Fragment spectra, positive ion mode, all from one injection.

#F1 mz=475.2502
331.2090 32 = C15H32NaO6+ | 403.2300 100 = C18H36NaO8+ (loss of C3H4O2) | 404.2324 2 | 475.2512 28 = C21H40NaO10+ precursor
Tentative composition C21H40NaO10+. It comes off at 751 s.
Possible structures for C21H40O10 [M+Na]+ (probability): CCCCCC(=O)OCCOCCOCCOCCOCCOCCOCCC(=O)O (0.10); C=CC(=O)OCCOCCOCCOCCOCCOCCOCCOCCOCC (0.04); something else (0.86)

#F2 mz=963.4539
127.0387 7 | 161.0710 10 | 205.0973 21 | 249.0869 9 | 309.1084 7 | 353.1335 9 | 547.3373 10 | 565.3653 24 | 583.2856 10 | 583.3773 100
Low-mass fragments fit 127.0387 C6H7O3+. It comes off at 751 s.

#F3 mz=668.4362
88.0391 100 = C3H6NO2+ | 107.0854 31 = C8H11+ | 111.0802 28 = C7H11O+ | 119.0852 22 = C9H11+ | 121.1010 48 = C9H13+ | 137.0960 21 = C9H13O+ | 155.1066 32 = C9H15O2+ | 175.1479 29 = C13H19+ | 280.1907 42 = C16H26NO3+ | 298.2013 86 = C16H28NO4+
Tentative composition C36H62NO10+. It comes off at 752 s.

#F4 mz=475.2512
331.2091 34 = C15H32NaO6+ | 403.1852 3 | 403.2302 100 = C18H36NaO8+ (loss of C3H4O2) | 404.2338 2 | 475.2512 27 = C21H40NaO10+ precursor
Tentative composition C21H40NaO10+. It comes off at 753 s.
Possible structures for C21H40O10 [M+Na]+ (probability): CCCCCC(=O)OCCOCCOCCOCCOCCOCCOCCC(=O)O (0.10); C=CC(=O)OCCOCCOCCOCCOCCOCCOCCOCCOCC (0.04); something else (0.86)

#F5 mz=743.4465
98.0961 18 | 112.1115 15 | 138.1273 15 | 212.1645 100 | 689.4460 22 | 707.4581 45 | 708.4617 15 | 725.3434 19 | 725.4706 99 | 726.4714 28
Low-mass fragments fit 138.1273 C9H16N+, 112.1115 C7H14N+, 98.0961 C6H12N+. It comes off at 756 s.

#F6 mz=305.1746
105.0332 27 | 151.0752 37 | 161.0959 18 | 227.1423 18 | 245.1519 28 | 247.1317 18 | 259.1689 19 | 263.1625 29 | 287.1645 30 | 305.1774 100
Mass differences fit H2O to 287.1645, CH2O2 to 259.1689. It comes off at 760 s.

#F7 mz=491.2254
95.0855 3 = C7H11+ | 119.0855 2 = C9H11+ | 129.0522 9 = C4H10NaO3+ | 135.0808 3 = C9H11O+ | 151.0749 3 = C9H11O2+ | 161.0963 2 = C11H13O+ | 269.0782 3 = C14H14NaO4+ | 375.1411 47 = C18H24NaO7+ | 403.1751 3 = C22H27O7+ (loss of C2H9NaO2) | 491.2232 100 = C24H36NaO9+ precursor
Tentative composition C24H36NaO9+. It comes off at 760 s.

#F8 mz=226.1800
142.1228 7 = C8H16NO+ (loss of C5H8O) | 170.1177 5 = C9H16NO2+ (loss of C4H8) | 198.1854 100 = C12H24NO+ (loss of CO) | 226.1803 48 = C13H24NO2+ precursor
Tentatively 5-(dibutylamino)-5-oxopentanoic acid, CCCCN(CCCC)C(=O)CCCC(=O)O or a related isomer (C13H25NO3, [M+H-H2O]+). Class: Fatty Acyls. It comes off at 763 s.
Possible structures for C13H25NO3 [M+H-H2O]+ (probability): 5-(dibutylamino)-5-oxopentanoic acid, CCCCN(CCCC)C(=O)CCCC(=O)O (0.36); 5-[bis(2-methylpropyl)amino]-5-oxopentanoic acid, CC(C)CN(CC(C)C)C(=O)CCCC(=O)O (0.06); something else (0.58)

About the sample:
Source given for the study: environmental samples
MS platform: Q Exactive
Preparation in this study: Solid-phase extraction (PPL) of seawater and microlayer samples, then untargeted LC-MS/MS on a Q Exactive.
This injection: material: total organic matter; extract: solid-phase extraction (PPL); setting: seaspray mesocosm
Title: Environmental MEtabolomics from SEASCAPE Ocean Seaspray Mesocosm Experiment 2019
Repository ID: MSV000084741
